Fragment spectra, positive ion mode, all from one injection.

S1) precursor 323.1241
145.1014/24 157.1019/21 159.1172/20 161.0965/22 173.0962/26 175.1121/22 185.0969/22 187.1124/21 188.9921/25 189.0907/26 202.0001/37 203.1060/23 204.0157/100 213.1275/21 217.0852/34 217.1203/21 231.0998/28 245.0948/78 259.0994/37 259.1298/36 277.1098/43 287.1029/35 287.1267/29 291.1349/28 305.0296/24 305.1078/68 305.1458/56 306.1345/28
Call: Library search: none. No formula scored well. Neutral losses: 2 H2O to 287.1029. Small ions: 159.1172 C12H15+, 145.1014 C11H13+. Retention 241 s.

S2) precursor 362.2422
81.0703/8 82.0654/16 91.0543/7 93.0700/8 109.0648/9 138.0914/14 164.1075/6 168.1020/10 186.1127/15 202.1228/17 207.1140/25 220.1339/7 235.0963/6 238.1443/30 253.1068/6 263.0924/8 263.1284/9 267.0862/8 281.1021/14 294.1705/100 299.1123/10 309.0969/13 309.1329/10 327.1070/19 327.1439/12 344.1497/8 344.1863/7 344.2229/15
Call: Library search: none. No formula scored well. Small ions: 168.1020 C9H14NO2+, 164.1075 C10H14NO+, 138.0914 C8H12NO+, 109.0648 C7H9O+, 93.0700 C7H9+, 91.0543 C7H7+, 82.0654 C5H8N+, 81.0703 C6H9+. Retention 243 s.

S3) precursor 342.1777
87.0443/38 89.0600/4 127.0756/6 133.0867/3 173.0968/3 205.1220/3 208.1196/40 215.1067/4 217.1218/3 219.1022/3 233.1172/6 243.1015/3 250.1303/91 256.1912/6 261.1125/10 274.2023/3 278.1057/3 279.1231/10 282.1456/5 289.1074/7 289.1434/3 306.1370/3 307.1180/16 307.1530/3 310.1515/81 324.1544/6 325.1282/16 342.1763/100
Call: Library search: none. No formula scored well. Neutral losses: CH4O to 310.1515. Small ions: 127.0756 C7H11O2+, 87.0443 C4H7O2+. Retention 244 s.

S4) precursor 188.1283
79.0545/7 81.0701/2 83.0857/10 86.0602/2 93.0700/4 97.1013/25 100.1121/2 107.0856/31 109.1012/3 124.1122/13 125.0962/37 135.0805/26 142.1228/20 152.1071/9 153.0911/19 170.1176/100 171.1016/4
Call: [M+H]+ of C9H17NO3; best candidate, uncertain: 9-amino-9-oxononanoic acid, NC(=O)CCCCCCCC(=O)O. Retention 245 s.
Structure candidates for C9H17NO3 [M+H]+, most likely first: 9-amino-9-oxononanoic acid, NC(=O)CCCCCCCC(=O)O, p=0.53; 8-amino-7-oxononanoic acid, CC(N)C(=O)CCCCCC(=O)O, p=0.07; 8-amino-2-methyl-8-oxooctanoic acid, CC(CCCCCC(N)=O)C(=O)O, p=0.05; something else, p=0.35
Fragment ions: 170.1176 = C9H16NO2+ (H2O lost); 153.0911 = C9H13O2+ (H2O + NH3 lost); 152.1071 = C9H14NO+ (2 H2O lost); 142.1228 = C8H16NO+ (CH2O2 lost); 135.0805 = C9H11O+ (2 H2O + NH3 lost); 125.0962 = C8H13O+ (CH5NO2 lost); 124.1122 = C8H14N+ (CH2O2 + H2O lost); 107.0856 = C8H11+ (CH7NO3 lost); 97.1013 = C7H13+ (C2H5NO3 lost); 93.0700 = C7H9+ (C2H9NO3 lost); 83.0857 = C6H11+; 79.0545 = C6H7+

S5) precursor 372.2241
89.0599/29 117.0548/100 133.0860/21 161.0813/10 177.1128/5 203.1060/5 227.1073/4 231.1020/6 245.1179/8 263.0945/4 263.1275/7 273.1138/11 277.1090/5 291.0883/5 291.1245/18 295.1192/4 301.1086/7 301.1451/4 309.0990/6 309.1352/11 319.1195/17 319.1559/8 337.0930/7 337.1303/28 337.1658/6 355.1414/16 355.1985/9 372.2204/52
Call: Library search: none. No formula scored well. Small ions: 161.0813 C7H13O4+, 133.0860 C6H13O3+, 117.0548 C5H9O3+, 89.0599 C4H9O2+. Retention 247 s.

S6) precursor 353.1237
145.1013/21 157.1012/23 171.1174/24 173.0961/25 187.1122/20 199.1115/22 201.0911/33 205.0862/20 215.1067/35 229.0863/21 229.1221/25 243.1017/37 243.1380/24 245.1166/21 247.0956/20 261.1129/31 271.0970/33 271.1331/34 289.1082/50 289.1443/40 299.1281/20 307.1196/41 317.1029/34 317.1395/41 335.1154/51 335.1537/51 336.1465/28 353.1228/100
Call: C17H21O8+; most likely C17H20O8 as [M+H]+. No structure assigned. Retention 248 s.
Fragment ions: 353.1228 = C17H21O8+ precursor; 317.1029 = C17H17O6+ (2 H2O lost); 289.1082 = C16H17O5+ (CH2O2 + H2O lost); 271.0970 = C16H15O4+ (CH6O4 lost); 261.1129 = C15H17O4+ (C2H4O4 lost); 245.1166 = C15H17O3+; 243.1017 = C15H15O3+; 229.1221 = C15H17O2+; 229.0863 = C14H13O3+; 215.1067 = C14H15O2+; 205.0862 = C12H13O3+; 201.0911 = C13H13O2+; 199.1115 = C14H15O+; 187.1122 = C13H15O+; 173.0961 = C12H13O+; 171.1174 = C13H15+; 157.1012 = C12H13+; 145.1013 = C11H13+

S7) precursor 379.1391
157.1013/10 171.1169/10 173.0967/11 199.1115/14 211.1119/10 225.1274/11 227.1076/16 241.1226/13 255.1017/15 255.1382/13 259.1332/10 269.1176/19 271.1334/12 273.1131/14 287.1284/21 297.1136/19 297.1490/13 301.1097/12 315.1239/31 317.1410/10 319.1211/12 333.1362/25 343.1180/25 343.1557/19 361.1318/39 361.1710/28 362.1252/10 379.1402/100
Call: Composition C19H23O8+; not identified further. Retention 250 s.
Fragment ions: 379.1402 = C19H23O8+ precursor; 343.1180 = C19H19O6+ (2 H2O lost); 287.1284 = C17H19O4+ (C2H4O4 lost); 273.1131 = C16H17O4+; 271.1334 = C17H19O3+; 269.1176 = C17H17O3+; 259.1332 = C16H19O3+; 255.1382 = C17H19O2+; 255.1017 = C16H15O3+; 241.1226 = C16H17O2+; 227.1076 = C15H15O2+; 225.1274 = C16H17O+; 211.1119 = C15H15O+; 199.1115 = C14H15O+; 173.0967 = C12H13O+; 171.1169 = C13H15+; 157.1013 = C12H13+

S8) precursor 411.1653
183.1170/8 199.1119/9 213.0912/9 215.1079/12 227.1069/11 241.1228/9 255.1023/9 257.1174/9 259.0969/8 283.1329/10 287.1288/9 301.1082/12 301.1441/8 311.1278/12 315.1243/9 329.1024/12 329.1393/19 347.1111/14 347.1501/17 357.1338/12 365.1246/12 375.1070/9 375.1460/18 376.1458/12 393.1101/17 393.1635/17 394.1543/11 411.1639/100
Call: Tentatively Bruceine D, CC1=CC(=O)C(O)C2(C)C1CC1OC(=O)C(O)C3(O)C4(C)OCC13C2C(O)C4O or a related isomer (C20H26O9, [M+H]+). This scan alone may not settle the call. Retention 251 s.
Fragment ions: 411.1639 = C20H27O9+ precursor; 357.1338 = C20H21O6+ (3 H2O lost); 347.1501 = C19H23O6+ (CH2O2 + H2O lost); 329.1393 = C19H21O5+ (CH6O4 lost); 329.1024 = C18H17O6+ (C2H10O3 lost); 311.1278 = C19H19O4+; 301.1441 = C18H21O4+; 301.1082 = C17H17O5+; 287.1288 = C17H19O4+; 283.1329 = C18H19O3+; 259.0969 = C15H15O4+; 257.1174 = C16H17O3+; 241.1228 = C16H17O2+; 227.1069 = C15H15O2+; 213.0912 = C14H13O2+; 199.1119 = C14H15O+; 183.1170 = C14H15+

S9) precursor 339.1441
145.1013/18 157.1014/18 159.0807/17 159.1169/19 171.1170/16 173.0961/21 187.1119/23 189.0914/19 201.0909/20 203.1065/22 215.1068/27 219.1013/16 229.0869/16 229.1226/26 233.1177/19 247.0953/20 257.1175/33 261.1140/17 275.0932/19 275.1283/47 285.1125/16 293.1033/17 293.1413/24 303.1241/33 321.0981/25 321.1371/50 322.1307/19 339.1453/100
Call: C17H23O7+; most likely C17H22O7 as [M+H]+. No structure assigned. Retention 252 s.
Fragment ions: 339.1453 = C17H23O7+ precursor; 285.1125 = C17H17O4+ (3 H2O lost); 275.1283 = C16H19O4+ (CH2O2 + H2O lost); 257.1175 = C16H17O3+ (CH6O4 lost); 233.1177 = C14H17O3+; 229.1226 = C15H17O2+; 229.0869 = C14H13O3+; 219.1013 = C13H15O3+; 215.1068 = C14H15O2+; 203.1065 = C13H15O2+; 201.0909 = C13H13O2+; 189.0914 = C12H13O2+; 187.1119 = C13H15O+; 173.0961 = C12H13O+; 171.1170 = C13H15+; 159.1169 = C12H15+; 159.0807 = C11H11O+; 157.1014 = C12H13+; 145.1013 = C11H13+

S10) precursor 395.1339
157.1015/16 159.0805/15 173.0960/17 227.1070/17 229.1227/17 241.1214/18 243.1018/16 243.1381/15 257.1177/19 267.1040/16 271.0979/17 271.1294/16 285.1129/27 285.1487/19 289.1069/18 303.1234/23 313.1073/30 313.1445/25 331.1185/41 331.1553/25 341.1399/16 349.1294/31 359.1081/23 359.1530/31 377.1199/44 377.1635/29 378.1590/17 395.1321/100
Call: C19H23O9+; most likely C19H22O9 as [M+H]+. No structure assigned. Retention 252 s.
Fragment ions: 395.1321 = C19H23O9+ precursor; 349.1294 = C18H21O7+ (CH2O2 lost); 331.1185 = C18H19O6+ (CH2O2 + H2O lost); 313.1073 = C18H17O5+ (CH6O4 lost); 303.1234 = C17H19O5+ (C2H4O4 lost); 289.1069 = C16H17O5+; 285.1129 = C17H17O4+; 257.1177 = C16H17O3+; 243.1381 = C16H19O2+; 243.1018 = C15H15O3+; 229.1227 = C15H17O2+; 227.1070 = C15H15O2+; 173.0960 = C12H13O+; 159.0805 = C11H11O+; 157.1015 = C12H13+

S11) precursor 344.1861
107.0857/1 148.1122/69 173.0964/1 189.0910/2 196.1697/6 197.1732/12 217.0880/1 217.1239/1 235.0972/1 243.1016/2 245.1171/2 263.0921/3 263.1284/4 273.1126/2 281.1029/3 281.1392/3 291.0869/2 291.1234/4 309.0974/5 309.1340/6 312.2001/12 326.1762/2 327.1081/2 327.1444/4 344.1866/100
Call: Ion formula probably C20H26NO4+. Retention 253 s.
Fragment ions: 344.1866 = C20H26NO4+ precursor; 263.1284 = C15H19O4+ (C5H7N lost); 196.1697 = C12H22NO+; 148.1122 = C10H14N+

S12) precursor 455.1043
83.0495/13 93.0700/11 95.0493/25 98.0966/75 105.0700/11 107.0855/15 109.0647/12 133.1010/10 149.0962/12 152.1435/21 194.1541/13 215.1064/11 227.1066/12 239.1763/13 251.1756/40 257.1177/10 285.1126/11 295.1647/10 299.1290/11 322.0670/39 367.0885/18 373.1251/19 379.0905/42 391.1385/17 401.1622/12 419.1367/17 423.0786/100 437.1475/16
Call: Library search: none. No formula scored well. Neutral losses: CH4O to 423.0786. Small ions: 152.1435 C10H18N+, 149.0962 C10H13O+, 133.1010 C10H13+, 109.0647 C7H9O+, 107.0855 C8H11+, 105.0700 C8H9+, 98.0966 C6H12N+, 95.0493 C6H7O+, 93.0700 C7H9+, 83.0495 C5H7O+. Retention 253 s.

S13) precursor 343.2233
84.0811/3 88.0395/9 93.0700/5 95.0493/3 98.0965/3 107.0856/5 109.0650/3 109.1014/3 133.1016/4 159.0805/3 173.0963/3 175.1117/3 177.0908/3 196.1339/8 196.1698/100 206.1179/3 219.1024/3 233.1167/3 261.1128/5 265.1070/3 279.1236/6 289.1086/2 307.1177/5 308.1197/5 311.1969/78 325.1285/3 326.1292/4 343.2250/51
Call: Ion formula probably C17H31N2O5+. This scan alone may not settle the call. Retention 254 s.
Fragment ions: 343.2250 = C17H31N2O5+ precursor; 311.1969 = C16H27N2O4+ (CH4O lost); 196.1698 = C12H22NO+; 196.1339 = C11H18NO2+; 107.0856 = C8H11+; 93.0700 = C7H9+; 88.0395 = C3H6NO2+

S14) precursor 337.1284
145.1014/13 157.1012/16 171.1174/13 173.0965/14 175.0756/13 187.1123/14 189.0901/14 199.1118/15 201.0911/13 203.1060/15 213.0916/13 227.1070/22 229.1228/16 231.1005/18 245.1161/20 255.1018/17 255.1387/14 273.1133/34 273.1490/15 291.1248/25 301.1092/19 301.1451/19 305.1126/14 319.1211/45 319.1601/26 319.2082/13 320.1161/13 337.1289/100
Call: Ion formula probably C17H21O7+. Retention 256 s.
Fragment ions: 337.1289 = C17H21O7+ precursor; 273.1133 = C16H17O4+ (CH2O2 + H2O lost); 255.1018 = C16H15O3+ (CH6O4 lost); 229.1228 = C15H17O2+; 227.1070 = C15H15O2+; 213.0916 = C14H13O2+; 203.1060 = C13H15O2+; 201.0911 = C13H13O2+; 199.1118 = C14H15O+; 187.1123 = C13H15O+; 175.0756 = C11H11O2+; 173.0965 = C12H13O+; 171.1174 = C13H15+; 157.1012 = C12H13+; 145.1014 = C11H13+

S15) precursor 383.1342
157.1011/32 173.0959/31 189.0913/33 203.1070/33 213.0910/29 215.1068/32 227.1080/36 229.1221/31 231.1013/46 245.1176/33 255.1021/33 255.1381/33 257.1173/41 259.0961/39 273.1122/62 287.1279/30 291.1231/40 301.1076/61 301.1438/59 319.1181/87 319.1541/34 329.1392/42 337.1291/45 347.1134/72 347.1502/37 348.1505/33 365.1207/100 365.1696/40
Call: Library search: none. No formula scored well. Neutral losses: 2 H2O to 347.1134, CH2O2 to 337.1291, CH2O2 + H2O to 319.1181. Small ions: 157.1011 C12H13+. Retention 256 s.

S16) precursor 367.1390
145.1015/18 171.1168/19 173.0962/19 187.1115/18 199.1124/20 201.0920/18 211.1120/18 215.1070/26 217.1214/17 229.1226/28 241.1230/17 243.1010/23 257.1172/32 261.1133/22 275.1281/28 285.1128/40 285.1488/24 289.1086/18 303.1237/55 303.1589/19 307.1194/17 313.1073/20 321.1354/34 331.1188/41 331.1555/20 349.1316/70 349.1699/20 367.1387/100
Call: C18H23O8+; most likely C18H22O8 as [M+H]+. No structure assigned. Retention 256 s.
Fragment ions: 367.1387 = C18H23O8+ precursor; 331.1188 = C18H19O6+ (2 H2O lost); 313.1073 = C18H17O5+ (3 H2O lost); 303.1237 = C17H19O5+ (CH2O2 + H2O lost); 285.1128 = C17H17O4+ (CH6O4 lost); 275.1281 = C16H19O4+ (C2H4O4 lost); 261.1133 = C15H17O4+; 257.1172 = C16H17O3+; 243.1010 = C15H15O3+; 241.1230 = C16H17O2+; 229.1226 = C15H17O2+; 215.1070 = C14H15O2+; 211.1120 = C15H15O+; 201.0920 = C13H13O2+; 199.1124 = C14H15O+; 187.1115 = C13H15O+; 173.0962 = C12H13O+; 171.1168 = C13H15+; 145.1015 = C11H13+

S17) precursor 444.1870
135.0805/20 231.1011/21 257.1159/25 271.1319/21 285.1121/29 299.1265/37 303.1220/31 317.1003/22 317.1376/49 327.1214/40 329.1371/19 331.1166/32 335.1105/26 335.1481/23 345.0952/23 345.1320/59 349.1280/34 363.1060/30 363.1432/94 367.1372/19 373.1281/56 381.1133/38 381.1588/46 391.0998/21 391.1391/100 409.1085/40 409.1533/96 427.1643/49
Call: C20H30NO10+; most likely C20H26O10 as [M+NH4]+. No structure assigned. Retention 257 s.

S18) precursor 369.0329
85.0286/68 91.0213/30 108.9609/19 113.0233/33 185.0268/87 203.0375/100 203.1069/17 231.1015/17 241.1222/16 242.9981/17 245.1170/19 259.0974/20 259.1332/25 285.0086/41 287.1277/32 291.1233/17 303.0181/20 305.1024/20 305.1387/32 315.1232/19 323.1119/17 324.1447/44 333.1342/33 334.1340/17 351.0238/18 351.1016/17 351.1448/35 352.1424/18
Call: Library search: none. No formula scored well. Small ions: 113.0233 C5H5O3+, 85.0286 C4H5O2+. Retention 259 s.

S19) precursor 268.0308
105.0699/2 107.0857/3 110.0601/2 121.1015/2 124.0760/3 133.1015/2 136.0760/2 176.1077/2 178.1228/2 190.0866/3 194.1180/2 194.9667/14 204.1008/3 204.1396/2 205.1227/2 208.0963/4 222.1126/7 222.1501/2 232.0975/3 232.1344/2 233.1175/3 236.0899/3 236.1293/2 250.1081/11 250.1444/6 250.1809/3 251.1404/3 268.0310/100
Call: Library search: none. No formula scored well. Retention 260 s.

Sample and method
Source given for the study: environmental samples
Acquired on: Q Exactive
Extract: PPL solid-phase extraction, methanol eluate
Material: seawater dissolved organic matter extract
Setting: dark incubation experiment
Title: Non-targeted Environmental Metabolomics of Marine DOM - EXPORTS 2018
